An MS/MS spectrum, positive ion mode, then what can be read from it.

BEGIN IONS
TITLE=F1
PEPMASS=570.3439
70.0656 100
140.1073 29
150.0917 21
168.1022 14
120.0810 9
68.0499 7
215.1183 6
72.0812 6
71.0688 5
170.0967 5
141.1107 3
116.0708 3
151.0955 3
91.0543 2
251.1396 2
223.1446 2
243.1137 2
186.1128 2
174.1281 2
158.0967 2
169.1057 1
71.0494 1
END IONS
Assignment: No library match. No confident formula. Low-mass fragments fit 170.0967 C12H12N+, 120.0810 C8H10N+, 72.0812 C4H10N+, 70.0656 C4H8N+, 68.0499 C4H6N+. Commonly read as 70.0656 (proline immonium), though other structures fit. Retention time: 7.4 min.

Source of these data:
Organism: Cyanobacteria
Acquired on: Q Exactive
Study design: Extracts and fractions of a cyanobacterium (strain 2286) were analysed by LC-MS/MS on a Q Exactive to benchmark data-dependent acquisition settings. Runs include crude extract, SPE fractions, and solvent blanks.
Method: Q Exactive positive, data-dependent top 4
Title: Cyanobacteria 2286 metabolomics on Q Exactive
Tags: Cyanobacteria
